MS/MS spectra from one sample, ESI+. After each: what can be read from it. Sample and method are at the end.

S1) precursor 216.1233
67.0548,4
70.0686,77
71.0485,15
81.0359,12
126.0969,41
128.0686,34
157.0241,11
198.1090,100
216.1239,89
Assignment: Composition C10H18NO4+; not identified further. This scan alone may not settle the call. It comes off at 24.9 min.

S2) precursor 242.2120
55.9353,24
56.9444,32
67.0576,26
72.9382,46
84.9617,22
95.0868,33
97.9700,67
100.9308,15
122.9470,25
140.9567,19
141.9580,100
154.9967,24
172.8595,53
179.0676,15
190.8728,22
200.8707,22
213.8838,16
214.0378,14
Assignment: Best ion formula, uncertain: C14H28NO2+. Much of the strong signal is not assigned to this ion. It comes off at 24.2 min.

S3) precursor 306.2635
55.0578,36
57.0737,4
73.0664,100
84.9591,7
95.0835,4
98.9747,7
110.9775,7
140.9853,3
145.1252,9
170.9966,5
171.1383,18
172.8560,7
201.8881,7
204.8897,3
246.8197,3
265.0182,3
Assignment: Best ion formula, uncertain: C16H36NO4+. This scan alone may not settle the call. Much of the strong signal is not assigned to this ion. It comes off at 24.6 min.

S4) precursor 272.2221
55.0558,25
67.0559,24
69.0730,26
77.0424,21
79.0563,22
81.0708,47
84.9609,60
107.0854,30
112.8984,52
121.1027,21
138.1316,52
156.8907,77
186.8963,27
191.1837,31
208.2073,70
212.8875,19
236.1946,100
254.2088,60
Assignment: Composition C15H30NO3+; not identified further. Much of the strong signal is not assigned to this ion. It comes off at 23.7 min.

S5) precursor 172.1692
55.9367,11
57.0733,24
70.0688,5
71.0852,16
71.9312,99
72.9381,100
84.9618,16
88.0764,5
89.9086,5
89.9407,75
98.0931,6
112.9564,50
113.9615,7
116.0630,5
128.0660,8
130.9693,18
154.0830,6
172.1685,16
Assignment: Best ion formula, uncertain: C10H22NO+. The call may need more than this one scan. Much of the strong signal is not assigned to this ion. It comes off at 24.4 min.

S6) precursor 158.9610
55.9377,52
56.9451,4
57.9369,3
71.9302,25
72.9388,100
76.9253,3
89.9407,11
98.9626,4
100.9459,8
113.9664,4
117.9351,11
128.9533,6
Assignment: Reads as inorganic or metal-containing ion. It comes off at 25.1 min.

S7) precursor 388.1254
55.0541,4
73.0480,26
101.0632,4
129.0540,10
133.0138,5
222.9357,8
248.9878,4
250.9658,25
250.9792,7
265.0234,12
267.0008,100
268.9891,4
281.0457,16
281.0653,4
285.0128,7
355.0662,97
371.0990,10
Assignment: Reads as siloxane background ion. It comes off at 24.9 min.

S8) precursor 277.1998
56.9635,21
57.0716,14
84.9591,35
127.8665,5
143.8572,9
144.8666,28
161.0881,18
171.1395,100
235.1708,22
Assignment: Best ion formula, uncertain: C14H29O5+. Much of the strong signal is not assigned to this ion. It comes off at 24.7 min.

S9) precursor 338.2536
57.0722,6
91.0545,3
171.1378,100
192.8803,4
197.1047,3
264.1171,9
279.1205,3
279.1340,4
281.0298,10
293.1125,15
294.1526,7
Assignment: Ion C16H36NO6+, likely [M+NH4]+ of C16H32O6; structure open. This scan alone may not settle the call. It comes off at 23.9 min.
Assigned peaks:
m/z 171.1378 C10H19O2+
Possible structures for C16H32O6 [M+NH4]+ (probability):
2-[2-[2-(2-hydroxyethoxy)ethoxy]ethoxy]ethyl octanoate, CCCCCCCC(=O)OCCOCCOCCOCCO (0.06)
CCCCC(CC)C(=O)OCCOCCOCCOCCO (0.06)
CCCC(CCC)C(=O)OCCOCCOCCOCCO (in silico) (0.03)
not listed (0.85)

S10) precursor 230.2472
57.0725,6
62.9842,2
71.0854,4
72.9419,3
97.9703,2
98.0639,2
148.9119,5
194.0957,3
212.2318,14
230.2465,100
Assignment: Best ion formula, uncertain: C14H32NO+. It comes off at 25.0 min.

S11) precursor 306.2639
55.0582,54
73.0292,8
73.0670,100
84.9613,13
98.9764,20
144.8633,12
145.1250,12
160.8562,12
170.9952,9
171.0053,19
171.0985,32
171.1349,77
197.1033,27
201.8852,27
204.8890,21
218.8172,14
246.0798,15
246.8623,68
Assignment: Best ion formula, uncertain: C16H36NO4+. This scan alone may not settle the call. Much of the strong signal is not assigned to this ion. It comes off at 24.5 min.

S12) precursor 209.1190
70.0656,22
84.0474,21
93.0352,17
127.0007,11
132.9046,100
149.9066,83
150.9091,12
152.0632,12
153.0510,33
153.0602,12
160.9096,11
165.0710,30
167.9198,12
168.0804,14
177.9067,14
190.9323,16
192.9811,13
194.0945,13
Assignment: Unassigned. It comes off at 23.7 min.

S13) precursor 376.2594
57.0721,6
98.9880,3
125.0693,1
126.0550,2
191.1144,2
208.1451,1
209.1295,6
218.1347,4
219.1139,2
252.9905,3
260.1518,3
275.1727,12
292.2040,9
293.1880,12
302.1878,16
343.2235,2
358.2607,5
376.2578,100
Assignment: [M+H]+ of C21H33N3O3; best candidate, uncertain: CC(C)(C)C(=O)Nc1cc(NC(=O)C(C)(C)C)cc(NC(=O)C(C)(C)C)c1. Class: Benzene and substituted derivatives. It comes off at 25.2 min.
Assigned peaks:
m/z 126.0550 C6H8NO2+
m/z 208.1451 C11H18N3O+
m/z 209.1295 C11H17N2O2+
m/z 219.1139 C12H15N2O2+
m/z 260.1518 C15H20N2O2+•
m/z 293.1880 C16H25N2O3+
m/z 302.1878 C17H24N3O2+
m/z 343.2235 C20H29N3O2+•
m/z 376.2578 C21H34N3O3+ precursor
Possible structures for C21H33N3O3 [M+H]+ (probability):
CC(C)(C)C(=O)Nc1cc(NC(=O)C(C)(C)C)cc(NC(=O)C(C)(C)C)c1 (0.67)
not listed (0.33)

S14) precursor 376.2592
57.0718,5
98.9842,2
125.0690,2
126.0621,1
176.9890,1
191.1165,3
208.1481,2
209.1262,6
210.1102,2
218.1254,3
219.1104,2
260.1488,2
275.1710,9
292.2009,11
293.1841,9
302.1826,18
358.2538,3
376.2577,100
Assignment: Best ion formula, uncertain: C21H34N3O3+. This scan alone may not settle the call. It comes off at 25.1 min.

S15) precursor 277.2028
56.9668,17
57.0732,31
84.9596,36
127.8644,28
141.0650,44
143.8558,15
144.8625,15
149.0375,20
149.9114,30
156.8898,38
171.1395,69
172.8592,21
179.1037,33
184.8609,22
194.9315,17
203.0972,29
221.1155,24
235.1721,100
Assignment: Fragments with one fitting formula: 171.1395 C10H19O2+. It comes off at 23.5 min.

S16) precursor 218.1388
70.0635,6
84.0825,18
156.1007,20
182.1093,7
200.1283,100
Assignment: Best ion formula, uncertain: C10H20NO4+. Another ion of the same compound would help confirm this. It comes off at 25.0 min.
Assigned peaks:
m/z 200.1283 C10H18NO3+

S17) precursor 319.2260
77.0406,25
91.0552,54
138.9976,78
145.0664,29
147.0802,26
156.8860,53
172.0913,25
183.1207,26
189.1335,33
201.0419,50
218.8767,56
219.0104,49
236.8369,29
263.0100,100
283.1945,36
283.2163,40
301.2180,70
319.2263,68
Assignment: Best ion formula, uncertain: C20H31O3+. Much of the strong signal is not assigned to this ion. It comes off at 24.3 min.

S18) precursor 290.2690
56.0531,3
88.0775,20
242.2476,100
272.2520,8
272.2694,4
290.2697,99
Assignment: Ion C16H36NO3+, likely [M+H]+ of C16H35NO3; structure open. Class: Organonitrogen compounds. This scan alone may not settle the call. It comes off at 25.2 min.
Assigned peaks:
m/z 242.2476 C15H32NO+
m/z 290.2697 C16H36NO3+ precursor
Possible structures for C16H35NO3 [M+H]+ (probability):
N,N-bis(2-hydroxyethyl)dodecan-1-amine oxide, CCCCCCCCCCCC[N+]([O-])(CCO)CCO (0.44)
not listed (0.56)

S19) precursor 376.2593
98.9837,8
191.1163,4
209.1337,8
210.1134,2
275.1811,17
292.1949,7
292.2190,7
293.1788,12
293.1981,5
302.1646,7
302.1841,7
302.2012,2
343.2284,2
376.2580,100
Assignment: Composition C21H34N3O3+; not identified further. This scan alone may not settle the call. It comes off at 25.2 min.

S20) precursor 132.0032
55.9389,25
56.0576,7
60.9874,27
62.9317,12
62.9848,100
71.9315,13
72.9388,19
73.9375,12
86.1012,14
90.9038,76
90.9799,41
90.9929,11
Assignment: Reads as inorganic or metal-containing ion. It comes off at 25.0 min.

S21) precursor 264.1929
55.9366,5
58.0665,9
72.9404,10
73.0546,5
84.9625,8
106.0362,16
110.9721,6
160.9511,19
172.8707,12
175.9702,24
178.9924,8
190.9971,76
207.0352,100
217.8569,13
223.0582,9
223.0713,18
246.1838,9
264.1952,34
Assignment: Best ion formula, uncertain: C14H27NNaO2+. Another ion of the same compound would help confirm this. Much of the strong signal is not assigned to this ion. It comes off at 24.1 min.

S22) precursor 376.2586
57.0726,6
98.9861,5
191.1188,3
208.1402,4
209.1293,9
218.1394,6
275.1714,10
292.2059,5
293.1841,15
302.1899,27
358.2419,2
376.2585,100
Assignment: Composition C21H34N3O3+; not identified further. This scan alone may not settle the call. It comes off at 25.2 min.

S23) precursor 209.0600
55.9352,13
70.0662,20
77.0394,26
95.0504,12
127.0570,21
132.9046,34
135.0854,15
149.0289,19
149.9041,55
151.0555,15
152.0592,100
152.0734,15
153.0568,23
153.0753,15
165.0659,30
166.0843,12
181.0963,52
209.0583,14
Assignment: Fragments with one fitting formula: 95.0504 C6H7O+, 77.0394 C6H5+, 70.0662 C4H8N+. Often a marker: 70.0662 (proline immonium); isomers are possible. It comes off at 23.9 min.

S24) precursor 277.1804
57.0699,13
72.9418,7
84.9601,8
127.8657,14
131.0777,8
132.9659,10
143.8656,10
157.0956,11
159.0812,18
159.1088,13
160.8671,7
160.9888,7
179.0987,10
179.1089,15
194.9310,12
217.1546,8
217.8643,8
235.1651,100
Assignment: Ion C17H25O3+, likely [M+H]+ of C17H24O3; structure open. Much of the strong signal is not assigned to this ion. It comes off at 24.5 min.

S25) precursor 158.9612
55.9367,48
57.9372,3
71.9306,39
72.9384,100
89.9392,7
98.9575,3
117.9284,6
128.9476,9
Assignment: Reads as inorganic or metal-containing ion. It comes off at 25.0 min.

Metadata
Source given for the study: vinegar
MS platform: Agilent 5977B,  TripleTOF5600
Sample: material: commercial vinegar
Dataset: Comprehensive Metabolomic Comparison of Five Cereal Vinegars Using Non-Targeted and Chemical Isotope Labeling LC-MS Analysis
Tags: GC-MS, LC-MS
Repository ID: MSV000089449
